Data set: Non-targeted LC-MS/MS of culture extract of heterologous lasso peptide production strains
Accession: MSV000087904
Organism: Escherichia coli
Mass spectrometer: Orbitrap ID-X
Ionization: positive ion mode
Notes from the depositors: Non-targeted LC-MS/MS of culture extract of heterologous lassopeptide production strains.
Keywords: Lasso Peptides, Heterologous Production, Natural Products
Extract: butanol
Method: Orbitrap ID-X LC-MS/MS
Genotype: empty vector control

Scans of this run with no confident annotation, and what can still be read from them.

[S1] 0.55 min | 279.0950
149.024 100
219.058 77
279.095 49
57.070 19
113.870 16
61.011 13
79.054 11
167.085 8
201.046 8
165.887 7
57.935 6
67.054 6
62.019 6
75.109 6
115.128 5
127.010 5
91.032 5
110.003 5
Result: Tentative composition C18H16OP+. Much of the strong signal is not assigned to this ion.

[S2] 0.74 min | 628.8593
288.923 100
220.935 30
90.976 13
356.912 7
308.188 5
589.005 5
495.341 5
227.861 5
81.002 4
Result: Reads as inorganic or metal-containing ion.

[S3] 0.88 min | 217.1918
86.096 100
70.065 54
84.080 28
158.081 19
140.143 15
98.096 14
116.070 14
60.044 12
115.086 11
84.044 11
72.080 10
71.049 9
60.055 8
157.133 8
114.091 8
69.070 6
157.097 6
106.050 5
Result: Tentative composition C11H25N2O2+.
Annotated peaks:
60.044: C2H6NO+ (loss of C9H19NO)
69.070: C5H9+ (loss of C6H16N2O2)
70.065: C4H8N+ (loss of C7H17NO2)
71.049: C4H7O+ (loss of C7H18N2O)
72.080: C4H10N+ (loss of C7H15NO2)
84.044: C4H6NO+ (loss of C7H19NO)
84.080: C5H10N+ (loss of C6H15NO2)
86.096: C5H12N+ (loss of C6H13NO2)
98.096: C6H12N+ (loss of C5H13NO2)
114.091: C6H12NO+ (loss of C5H13NO)
115.086: C5H11N2O+ (loss of C6H14O)
116.070: C5H10NO2+ (loss of C6H15N)
140.143: C9H18N+ (loss of C2H7NO2)
157.133: C8H17N2O+ (loss of C3H8O)

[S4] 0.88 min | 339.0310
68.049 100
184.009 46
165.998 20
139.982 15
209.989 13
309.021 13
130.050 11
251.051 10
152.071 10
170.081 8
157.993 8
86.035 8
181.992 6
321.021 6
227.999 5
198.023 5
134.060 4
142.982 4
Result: Tentative composition C9H11N2O12+.
Annotated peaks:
68.049: C4H6N+
130.050: C5H8NO3+
139.982: CH2NO7+ (loss of C8H9NO5)
157.993: CH4NO8+ (loss of C8H7NO4)
165.998: C3H4NO7+ (loss of C6H7NO5)
181.992: C3H4NO8+ (loss of C6H7NO4)
184.009: C3H6NO8+ (loss of C6H5NO4)
198.023: C4H8NO8+ (loss of C5H3NO4)
209.989: C4H4NO9+ (loss of C5H7NO3)
227.999: C4H6NO10+ (loss of C5H5NO2)
251.051: C7H11N2O8+ (loss of C2O4)
309.021: C8H9N2O11+ (loss of CH2O)
321.021: C9H9N2O11+ (loss of H2O)

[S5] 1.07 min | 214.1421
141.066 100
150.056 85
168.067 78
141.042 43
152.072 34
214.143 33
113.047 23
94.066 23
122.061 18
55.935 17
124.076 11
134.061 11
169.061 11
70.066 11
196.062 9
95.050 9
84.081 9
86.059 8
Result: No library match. No confident formula. Fragments with one fitting formula: 141.066 C6H9N2O2+.

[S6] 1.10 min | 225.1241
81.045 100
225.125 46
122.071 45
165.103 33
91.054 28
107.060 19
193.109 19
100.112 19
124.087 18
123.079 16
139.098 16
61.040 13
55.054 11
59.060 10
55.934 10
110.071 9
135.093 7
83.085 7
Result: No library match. No confident formula. Neutral losses: C2H4O2 to 165.103. Fragments with one fitting formula: 165.103 C9H13N2O+, 107.060 C6H7N2+, 100.112 C6H14N+, 91.054 C7H7+, 83.085 C6H11+, 81.045 C4H5N2+, 59.060 C2H7N2+, 55.054 C4H7+. Commonly read as 91.054 (benzyl or tropylium), though other structures fit.

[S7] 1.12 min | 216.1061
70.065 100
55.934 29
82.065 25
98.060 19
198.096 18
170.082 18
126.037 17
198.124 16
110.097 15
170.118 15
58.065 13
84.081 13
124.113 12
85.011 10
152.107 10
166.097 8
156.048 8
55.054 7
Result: Likely formula C10H17NO2S ([M+H]+, ion C10H18NO2S+).
Annotated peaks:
55.054: C4H7+ (loss of C6H11NO2S)
58.065: C3H8N+ (loss of C7H10O2S)
70.065: C4H8N+ (loss of C6H10O2S)
82.065: C5H8N+ (loss of C5H10O2S)
84.081: C5H10N+ (loss of C5H8O2S)
85.011: C4H5S+ (loss of C6H13NO2)
98.060: C5H8NO+ (loss of C5H10OS)
110.097: C7H12N+ (loss of C3H6O2S)
124.113: C8H14N+ (loss of C2H4O2S)
126.037: C6H8NS+ (loss of C4H10O2)
152.107: C9H14NO+ (loss of CH4OS)
156.048: C7H10NOS+ (loss of C3H8O)
170.118: C9H16NO2+ (loss of CH2S)
198.096: C10H16NOS+ (loss of H2O)

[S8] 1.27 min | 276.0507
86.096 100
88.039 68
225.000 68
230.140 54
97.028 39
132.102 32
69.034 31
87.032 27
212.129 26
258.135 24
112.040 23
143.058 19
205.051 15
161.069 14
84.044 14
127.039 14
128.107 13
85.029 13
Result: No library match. No confident formula. Fragments with one fitting formula: 127.039 C6H7O3+, 112.040 C5H6NO2+, 97.028 C5H5O2+, 88.039 C3H6NO2+, 85.029 C4H5O2+, 69.034 C4H5O+.

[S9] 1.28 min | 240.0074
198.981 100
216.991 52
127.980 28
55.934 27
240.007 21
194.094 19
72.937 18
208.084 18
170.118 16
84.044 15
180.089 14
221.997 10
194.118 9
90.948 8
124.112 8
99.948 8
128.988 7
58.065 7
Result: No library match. No confident formula.

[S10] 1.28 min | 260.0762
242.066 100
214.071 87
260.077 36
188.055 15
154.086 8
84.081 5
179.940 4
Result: Likely formula C9H11N5O3 ([M+Na]+, ion C9H11N5NaO3+). Another ion of the same compound would help confirm this.
Annotated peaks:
84.081: C5H10N+ (loss of C4HN4NaO3)
188.055: C6H7N5NaO+ (loss of C3H4O2)
214.071: C8H9N5NaO+ (loss of CH2O2)
260.077: precursor

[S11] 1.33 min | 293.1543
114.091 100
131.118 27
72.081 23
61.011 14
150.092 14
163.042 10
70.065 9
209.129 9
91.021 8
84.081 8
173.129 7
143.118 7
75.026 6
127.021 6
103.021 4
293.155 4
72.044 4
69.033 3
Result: Tentative composition C12H25N2O4S+.
Annotated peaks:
61.011: C2H5S+
70.065: C4H8N+
72.081: C4H10N+
75.026: C3H7S+
84.081: C5H10N+
91.021: C3H7OS+
103.021: C4H7OS+ (loss of C8H18N2O3)
114.091: C6H12NO+ (loss of C6H13NO3S)
127.021: C6H7OS+ (loss of C6H18N2O3)
131.118: C6H15N2O+ (loss of C6H10O3S)
143.118: C7H15N2O+ (loss of C5H10O3S)
150.092: C9H12NO+ (loss of C3H13NO3S)
163.042: C6H11O3S+ (loss of C6H14N2O)
173.129: C8H17N2O2+ (loss of C4H8O2S)
209.129: C11H17N2O2+ (loss of CH8O2S)
293.155: precursor

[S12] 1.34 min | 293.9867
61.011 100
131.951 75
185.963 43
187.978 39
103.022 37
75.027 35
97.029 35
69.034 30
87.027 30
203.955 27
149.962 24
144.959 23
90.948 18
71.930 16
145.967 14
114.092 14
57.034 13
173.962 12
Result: Reads as inorganic or metal-containing ion.

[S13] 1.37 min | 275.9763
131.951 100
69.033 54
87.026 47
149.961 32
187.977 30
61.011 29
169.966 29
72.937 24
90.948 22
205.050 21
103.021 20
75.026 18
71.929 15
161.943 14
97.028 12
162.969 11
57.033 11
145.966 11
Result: Reads as inorganic or metal-containing ion.

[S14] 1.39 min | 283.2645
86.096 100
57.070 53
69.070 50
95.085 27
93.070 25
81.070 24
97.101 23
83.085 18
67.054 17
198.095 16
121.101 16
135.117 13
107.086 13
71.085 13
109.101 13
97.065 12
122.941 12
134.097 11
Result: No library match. No confident formula. Fragments with one fitting formula: 109.101 C8H13+, 97.101 C7H13+, 97.065 C6H9O+, 95.085 C7H11+, 83.085 C6H11+, 81.070 C6H9+, 71.085 C5H11+, 69.070 C5H9+, 67.054 C5H7+, 57.070 C4H9+.

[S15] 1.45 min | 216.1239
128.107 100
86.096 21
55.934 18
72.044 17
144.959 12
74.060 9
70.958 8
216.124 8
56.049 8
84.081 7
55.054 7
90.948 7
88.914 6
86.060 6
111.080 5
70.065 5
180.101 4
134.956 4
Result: Likely formula C10H17NO4 ([M+H]+, ion C10H18NO4+).
Annotated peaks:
55.054: C4H7+ (loss of C6H11NO4)
56.049: C3H6N+ (loss of C7H12O4)
70.065: C4H8N+ (loss of C6H10O4)
72.044: C3H6NO+ (loss of C7H12O3)
74.060: C3H8NO+ (loss of C7H10O3)
84.081: C5H10N+ (loss of C5H8O4)
86.060: C4H8NO+ (loss of C6H10O3)
86.096: C5H12N+ (loss of C5H6O4)
111.080: C7H11O+ (loss of C3H7NO3)
128.107: C7H14NO+ (loss of C3H4O3)
180.101: C10H14NO2+ (loss of 2 H2O)
216.124: precursor

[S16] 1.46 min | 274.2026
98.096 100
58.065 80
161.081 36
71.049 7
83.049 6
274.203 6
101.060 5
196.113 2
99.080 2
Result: Tentative composition C14H28NO4+.
Annotated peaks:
58.065: C3H8N+
71.049: C4H7O+
83.049: C5H7O+ (loss of C9H21NO3)
98.096: C6H12N+ (loss of C8H16O4)
101.060: C5H9O2+ (loss of C9H19NO2)
161.081: C7H13O4+ (loss of C7H15N)
274.203: precursor

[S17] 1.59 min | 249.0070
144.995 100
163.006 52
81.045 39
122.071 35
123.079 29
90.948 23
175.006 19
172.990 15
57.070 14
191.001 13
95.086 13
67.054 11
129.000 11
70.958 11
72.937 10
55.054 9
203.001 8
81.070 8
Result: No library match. No confident formula. Neutral losses: C2H2O3 to 175.006, C3H2O3 to 163.006. Fragments with one fitting formula: 81.070 C6H9+, 67.054 C5H7+, 55.054 C4H7+.

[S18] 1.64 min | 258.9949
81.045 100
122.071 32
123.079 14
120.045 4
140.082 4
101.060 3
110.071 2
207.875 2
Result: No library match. No confident formula.

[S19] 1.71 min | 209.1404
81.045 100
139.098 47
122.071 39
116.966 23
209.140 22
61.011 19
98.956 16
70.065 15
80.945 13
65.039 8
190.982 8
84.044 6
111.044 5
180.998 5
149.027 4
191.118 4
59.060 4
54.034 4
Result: [M+H]+ of C10H16N4O; a weak lead is N-[(4-amino-2-methylpyrimidin-5-yl)methyl]butanamide, CCCC(=O)NCc1cnc(C)nc1N or something close to it.
Candidates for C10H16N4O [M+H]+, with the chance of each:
N-[(4-amino-2-methylpyrimidin-5-yl)methyl]butanamide, CCCC(=O)NCc1cnc(C)nc1N, p=0.29
Cc1ncc(CNC(=O)C(C)C)c(N)n1, p=0.05
not listed, p=0.66
Annotated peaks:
54.034: C3H4N+ (loss of C7H13N3O)
59.060: C2H7N2+ (loss of C8H10N2O)
65.039: C5H5+ (loss of C5H12N4O)
70.065: C4H8N+ (loss of C6H9N3O)
81.045: C4H5N2+ (loss of C6H12N2O)
84.044: C4H6NO+ (loss of C6H11N3)
122.071: C6H8N3+ (loss of C4H9NO)
139.098: C6H11N4+ (loss of C4H6O)
209.140: precursor

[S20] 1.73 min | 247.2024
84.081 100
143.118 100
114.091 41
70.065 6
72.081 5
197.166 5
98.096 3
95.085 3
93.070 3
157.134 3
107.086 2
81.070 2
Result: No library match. Tentative formulas, best first: C12H27N2O3+, score 0.64. Assuming C12H27N2O3+: main product ions: 197.166 C11H21N2O+, 143.118 C7H15N2O+, 114.091 C6H12NO+, 84.081 C5H10N+, 72.081 C4H10N+, 70.065 C4H8N+.

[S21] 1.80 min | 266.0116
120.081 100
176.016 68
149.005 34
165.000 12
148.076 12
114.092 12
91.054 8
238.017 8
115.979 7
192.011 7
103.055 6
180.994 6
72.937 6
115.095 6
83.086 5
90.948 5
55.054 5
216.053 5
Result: Likely iron adduct ion: FeC10H12NO4+.

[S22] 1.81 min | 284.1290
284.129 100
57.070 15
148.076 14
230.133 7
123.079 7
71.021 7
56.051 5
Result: Tentative composition C17H18NO3+.
Annotated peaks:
57.070: C4H9+
148.076: C9H10NO+ (loss of C8H8O2)
284.129: precursor

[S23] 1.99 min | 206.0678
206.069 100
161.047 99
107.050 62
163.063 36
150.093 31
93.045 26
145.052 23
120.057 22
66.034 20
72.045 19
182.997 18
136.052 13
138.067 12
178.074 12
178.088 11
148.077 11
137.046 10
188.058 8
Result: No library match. No confident formula. Fragments with one fitting formula: 93.045 C5H5N2+, 72.045 C3H6NO+, 66.034 C4H4N+.

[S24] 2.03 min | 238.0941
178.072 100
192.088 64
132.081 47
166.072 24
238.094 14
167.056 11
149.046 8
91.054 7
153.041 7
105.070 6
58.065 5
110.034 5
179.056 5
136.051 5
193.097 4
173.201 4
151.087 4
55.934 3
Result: Likely formula C9H11N5O3 ([M+H]+, ion C9H12N5O3+).
Annotated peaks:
58.065: C3H8N+ (loss of C6H4N4O3)
110.034: C4H4N3O+ (loss of C5H8N2O2)
136.051: C6H6N3O+ (loss of C3H6N2O2)
149.046: C6H5N4O+ (loss of C3H7NO2)
153.041: C5H5N4O2+ (loss of C4H7NO)
166.072: C6H8N5O+ (loss of C3H4O2)
167.056: C6H7N4O2+ (loss of C3H5NO)
178.072: C7H8N5O+ (loss of C2H4O2)
179.056: C7H7N4O2+ (loss of C2H5NO)
192.088: C8H10N5O+ (loss of CH2O2)
238.094: precursor

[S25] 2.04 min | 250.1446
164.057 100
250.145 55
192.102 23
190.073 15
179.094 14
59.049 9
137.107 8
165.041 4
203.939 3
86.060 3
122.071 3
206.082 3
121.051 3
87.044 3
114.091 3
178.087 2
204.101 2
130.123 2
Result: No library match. No confident formula. Fragments with one fitting formula: 59.049 C3H7O+.
